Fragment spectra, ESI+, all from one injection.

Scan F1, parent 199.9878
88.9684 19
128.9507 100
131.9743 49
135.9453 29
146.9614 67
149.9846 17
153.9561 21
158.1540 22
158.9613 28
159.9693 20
Likely inorganic or metal-containing ion. tR 6.6 min.

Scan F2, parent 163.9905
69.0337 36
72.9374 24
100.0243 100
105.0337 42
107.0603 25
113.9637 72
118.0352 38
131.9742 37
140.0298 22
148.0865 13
Reads as iron adduct ion (FeC5H6N3+). tR 6.6 min.

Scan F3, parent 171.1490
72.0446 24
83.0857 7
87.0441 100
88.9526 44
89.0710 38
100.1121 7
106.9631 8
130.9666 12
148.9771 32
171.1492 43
Ion C9H19N2O+, likely [M+H]+ of C9H18N2O; structure open. Some main peaks are unassigned, so the spectrum may be mixed. tR 6.6 min.

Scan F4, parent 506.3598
60.0811 8 C3H10N+
71.0732 1
86.0965 45 C5H12N+
95.0854 1
104.1070 100 C5H14NO+
124.9998 26 C2H6O4P+
181.0262 20 C5H10O5P+
184.0733 37 C5H15NO4P+
240.0994 14 C8H19NO5P+
506.3607 58 C26H53NO6P+ precursor
A weak lead: LPC O-18:2, C26H52NO6P, [M+H]+. tR 6.6 min.

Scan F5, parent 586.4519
57.0703 22 C4H9+
71.0858 19 C5H11+
83.0701 3
85.1013 19 C6H13+
87.0441 4 C4H7O2+
88.0173 4
89.0598 100 C4H9O2+
133.0859 43 C6H13O3+
177.1121 13 C8H17O4+
479.3853 4
Tentatively CCCCCCCCCCCOCCOCCOCCOCCOCCOCCOCCOCCOCCO or a related isomer (C29H60O10, [M+NH4]+). Class: Organooxygen compounds. tR 6.6 min.
Chance of each structure for C29H60O10 [M+NH4]+: CCCCCCCCCCCOCCOCCOCCOCCOCCOCCOCCOCCOCCO, p=53%; not listed, p=47%

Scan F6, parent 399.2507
55.0549 38 C4H7+
57.0704 82 C4H9+
81.0701 42 C6H9+
83.0857 61 C6H11+
95.0855 65 C7H11+
101.0959 51 C6H13O+
109.1013 41 C8H13+
147.1169 42 C11H15+
161.1327 36 C12H17+
199.0729 100 C6H16O5P+
Tentatively Tri(butoxyethyl)phosphate, CCCCOCCOP(=O)(OCCOCCCC)OCCOCCCC (C18H39O7P, [M+H]+). tR 6.6 min.
Chance of each structure for C18H39O7P [M+H]+: Tri(butoxyethyl)phosphate, CCCCOCCOP(=O)(OCCOCCCC)OCCOCCCC, p=66%; tris[2-(2-methylpropoxy)ethyl] phosphate, CC(C)COCCOP(=O)(OCCOCC(C)C)OCCOCC(C)C, p=3%; tris(2-butan-2-yloxyethyl) phosphate, CCC(C)OCCOP(=O)(OCCOC(C)CC)OCCOC(C)CC, p=3%; not listed, p=28%

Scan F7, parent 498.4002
57.0703 23 C4H9+
71.0859 17 C5H11+
85.1013 22 C6H13+
87.0440 5 C4H7O2+
89.0597 100 C4H9O2+
90.9766 10
99.1167 4 C7H15+
133.0859 61 C6H13O3+
177.1126 17 C8H17O4+
327.2005 5 C14H31O8+
Tentatively CCCCCCCCCCCOCCOCCOCCOCCOCCOCCOCCO or a related isomer (C25H52O8, [M+NH4]+). tR 6.6 min.
Chance of each structure for C25H52O8 [M+NH4]+: CCCCCCCCCCCOCCOCCOCCOCCOCCOCCOCCO, p=69%; not listed, p=31%

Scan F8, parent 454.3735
57.0703 18 C4H9+
59.0496 13 C3H7O+
71.0858 20 C5H11+
85.1013 15 C6H13+
89.0597 100 C4H9O2+
133.0859 46 C6H13O3+
162.0220 10
177.1126 17 C8H17O4+
283.1747 13 C12H27O7+
437.3473 12 C23H49O7+
Tentatively CCCCCCCCCCCOCCOCCOCCOCCOCCOCCO or a related isomer (C23H48O7, [M+NH4]+). tR 6.6 min.
Chance of each structure for C23H48O7 [M+NH4]+: CCCCCCCCCCCOCCOCCOCCOCCOCCOCCO, p=66%; not listed, p=34%

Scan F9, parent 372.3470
81.0700 100 C6H9+
95.0854 82 C7H11+
107.0856 64 C8H11+
109.1011 76 C8H13+
121.1011 69 C9H13+
135.1169 86 C10H15+
147.1169 56 C11H15+
149.1324 65 C11H17+
161.1325 67 C12H17+
283.2632 62 C18H35O2+
Best ion formula, uncertain: C22H46NO3+. tR 6.6 min.

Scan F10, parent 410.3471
57.0703 23 C4H9+
71.0858 20 C5H11+
85.1012 20 C6H13+
89.0598 100
97.1014 3
133.0859 59
149.0961 29 C10H13O+
177.1123 8
239.1495 20 C10H23O6+
393.3215 23 C21H45O6+
Tentatively 2-[2-[2-[2-(2-undecoxyethoxy)ethoxy]ethoxy]ethoxy]ethanol, CCCCCCCCCCCOCCOCCOCCOCCOCCO or a related isomer (C21H44O6, [M+NH4]+). tR 6.6 min.
Chance of each structure for C21H44O6 [M+NH4]+: 2-[2-[2-[2-(2-undecoxyethoxy)ethoxy]ethoxy]ethoxy]ethanol, CCCCCCCCCCCOCCOCCOCCOCCOCCO, p=64%; CC(C)CCCCCCCCOCCOCCOCCOCCOCCO, p=5%; not listed, p=31%

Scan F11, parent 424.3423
90.9767 23
109.1013 10 C8H13+
135.1170 8 C10H15+
215.1793 9 C16H23+
220.9344 12
235.1693 9 C15H23O2+
321.2574 8 C24H33+
339.2687 9 C24H35O+
371.2943 100 C25H39O2+
372.2975 14
Likely Methyl Deoxycholate, COC(=O)CCC(C)C1CCC2C3CCC4CC(O)CCC4(C)C3CC(O)C12C or a close isomer (C25H42O4, [M+NH4]+). tR 6.7 min.
Chance of each structure for C25H42O4 [M+NH4]+: Methyl Deoxycholate, COC(=O)CCC(C)C1CCC2C3CCC4CC(O)CCC4(C)C3CC(O)C12C, p=37%; COC(=O)CCC(C)C1CCC2C3C(O)CC4CC(O)CCC4(C)C3CCC12C, p=8%; COC(=O)CCC(C)C1CCC2C3CC(O)C4CC(O)CCC4(C)C3CCC12C, p=4%; COC(=O)CCC(C)C1CCC2C3CCC4CC(O)CCC4(C)C3C(O)CC12C, p=3%; not listed, p=48%

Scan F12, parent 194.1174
58.0656 16 C3H8N+
71.9404 2
107.0493 3 C7H7O+
111.9683 4
112.9668 8
116.9679 3
130.9775 4
135.0440 54 C8H7O2+
136.0479 2
194.1176 100 C11H16NO2+ precursor
The ion is C11H16NO2+. This scan alone may not settle the call. tR 6.7 min.
Chance of each structure for C11H16NO2 [M]+: (4-carboxyphenyl)methyl-trimethylazanium, C[N+](C)(C)Cc1ccc(C(=O)O)cc1, p=47%; not listed, p=53%

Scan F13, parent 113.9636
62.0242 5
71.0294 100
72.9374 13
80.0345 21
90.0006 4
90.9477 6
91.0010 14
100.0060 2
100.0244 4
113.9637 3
Reads as iron adduct ion (FeC2H4NO+). This scan alone may not settle the call. tR 6.7 min.

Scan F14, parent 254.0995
82.9451 2
87.0441 59 C4H7O2+
95.0855 2
101.0598 11 C5H9O2+
109.1016 2
172.0968 100 C8H14NO3+
173.1000 6
186.1128 10 C9H16NO3+
194.0786 8 C8H13NNaO3+
254.0998 17 C10H17NNaO5+ precursor
Tentatively 2-[acetyl(2-acetyloxyethyl)amino]ethyl acetate, CC(=O)OCCN(CCOC(C)=O)C(C)=O (C10H17NO5, [M+Na]+). tR 6.7 min.
Chance of each structure for C10H17NO5 [M+Na]+: 2-[acetyl(2-acetyloxyethyl)amino]ethyl acetate, CC(=O)OCCN(CCOC(C)=O)C(C)=O, p=65%; not listed, p=35%

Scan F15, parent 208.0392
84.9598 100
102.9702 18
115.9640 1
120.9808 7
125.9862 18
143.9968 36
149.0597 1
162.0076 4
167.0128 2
Reads as calcium adduct ion (CaC7H10N3O2+). tR 6.7 min.

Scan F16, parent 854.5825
71.0859 25 C5H11+
85.1011 22 C6H13+
87.0440 35 C4H7O2+
89.0598 100 C4H9O2+
133.0859 69 C6H13O3+
177.1123 8 C8H17O4+
247.2051 29 C17H27O+
264.8903 6
291.2307 25
335.2179 7
Tentatively CCCCCCCCCc1ccc(OCCOCCOCCOCCOCCOCCOCCOCCOCCOCCOCCOCCOCCOCCO)cc1 or a related isomer (C43H80O15, [M+NH4]+). tR 6.7 min.
Chance of each structure for C43H80O15 [M+NH4]+: CCCCCCCCCc1ccc(OCCOCCOCCOCCOCCOCCOCCOCCOCCOCCOCCOCCOCCOCCO)cc1, p=33%; CCC(C)CCC(CC)c1ccc(OCCOCCOCCOCCOCCOCCOCCOCCOCCOCCOCCOCCOCCOCCO)cc1, p=6%; CCCCCCC(C)(C)c1ccc(OCCOCCOCCOCCOCCOCCOCCOCCOCCOCCOCCOCCOCCOCCO)cc1, p=4%; not listed, p=57%

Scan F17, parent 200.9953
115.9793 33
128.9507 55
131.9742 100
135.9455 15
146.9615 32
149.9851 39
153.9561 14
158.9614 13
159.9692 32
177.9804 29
Likely inorganic or metal-containing ion. tR 6.7 min.

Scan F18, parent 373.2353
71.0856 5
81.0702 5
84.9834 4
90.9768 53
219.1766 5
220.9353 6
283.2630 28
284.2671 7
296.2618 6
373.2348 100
Small ions: 81.0702 C6H9+, 71.0856 C5H11+. tR 6.7 min.

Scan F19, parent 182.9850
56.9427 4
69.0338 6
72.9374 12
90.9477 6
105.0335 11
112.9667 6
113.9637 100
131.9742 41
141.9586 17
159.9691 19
Likely inorganic or metal-containing ion. tR 6.8 min.

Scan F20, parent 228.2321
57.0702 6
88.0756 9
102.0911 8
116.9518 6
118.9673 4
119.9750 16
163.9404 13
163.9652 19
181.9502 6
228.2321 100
The ion is C14H30NO+. tR 6.8 min.

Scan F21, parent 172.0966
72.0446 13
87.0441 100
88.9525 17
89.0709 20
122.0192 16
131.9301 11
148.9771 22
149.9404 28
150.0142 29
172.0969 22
Best ion formula, uncertain: C8H14NO3+. tR 6.8 min.

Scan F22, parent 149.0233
67.9352 14
86.0064 20
105.0335 79 C7H5O+
121.0285 25 C7H5O2+
123.9644 17
124.9679 17
126.9721 7
140.9526 5
144.9828 6
149.0233 100 C8H5O3+ precursor
Best ion formula, uncertain: C8H5O3+. tR 6.8 min.

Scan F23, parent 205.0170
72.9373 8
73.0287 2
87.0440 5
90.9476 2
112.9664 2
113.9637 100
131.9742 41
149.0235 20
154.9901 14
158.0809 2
Likely inorganic or metal-containing ion. tR 6.8 min.

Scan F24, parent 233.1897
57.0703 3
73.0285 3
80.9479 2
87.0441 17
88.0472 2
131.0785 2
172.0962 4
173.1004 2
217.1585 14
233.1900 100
The ion is C16H25O+. This scan alone may not settle the call. tR 6.8 min.

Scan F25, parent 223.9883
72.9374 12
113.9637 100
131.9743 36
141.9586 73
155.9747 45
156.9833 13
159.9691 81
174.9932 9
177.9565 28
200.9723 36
Likely inorganic or metal-containing ion. tR 6.9 min.

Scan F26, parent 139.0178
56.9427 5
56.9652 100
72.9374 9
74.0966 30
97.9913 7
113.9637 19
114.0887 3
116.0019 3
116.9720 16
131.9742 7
Likely inorganic or metal-containing ion. tR 6.9 min.

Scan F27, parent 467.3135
57.0705 13 C4H9+
64.9777 6
65.0718 6
85.1015 9 C6H13+
89.0596 51
133.0858 33
177.1120 11
283.1743 15
284.1689 8
467.3130 100 C28H44NaO4+ precursor
Ion C28H44NaO4+, likely [M+Na]+ of C28H44O4; structure open. This ion alone may not settle the call. tR 6.9 min.

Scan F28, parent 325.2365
57.0704 8 C4H9+
69.0702 8 C5H9+
71.0856 12 C5H11+
81.0699 10 C6H9+
83.0857 8 C6H11+
95.0854 8 C7H11+
97.1013 10 C7H13+
99.0806 9 C6H11O+
293.2106 100 C18H29O3+
294.2134 10
A weak lead: FA 18:3;O2 methyl ester, C19H32O4, [M+H]+. tR 6.9 min.

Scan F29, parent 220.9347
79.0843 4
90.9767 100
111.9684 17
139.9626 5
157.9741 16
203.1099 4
Likely inorganic or metal-containing ion. tR 6.9 min.

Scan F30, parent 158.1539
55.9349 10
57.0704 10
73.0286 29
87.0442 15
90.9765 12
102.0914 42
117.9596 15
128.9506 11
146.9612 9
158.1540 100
Ion C9H20NO+, likely [M+H]+ of C9H19NO; structure open. tR 6.9 min.

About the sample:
Organism or sample type: Mus musculus
Instrument: Q Exactive
Study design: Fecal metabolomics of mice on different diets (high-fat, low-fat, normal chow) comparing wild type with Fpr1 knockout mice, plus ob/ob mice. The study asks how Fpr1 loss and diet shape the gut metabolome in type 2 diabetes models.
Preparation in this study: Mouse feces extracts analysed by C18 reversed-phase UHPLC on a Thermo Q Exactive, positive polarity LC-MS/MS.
Material: feces
Genotype: Fpr1 knockout
Medium: high-fat diet
Study: SEED - Fpr1
Accession: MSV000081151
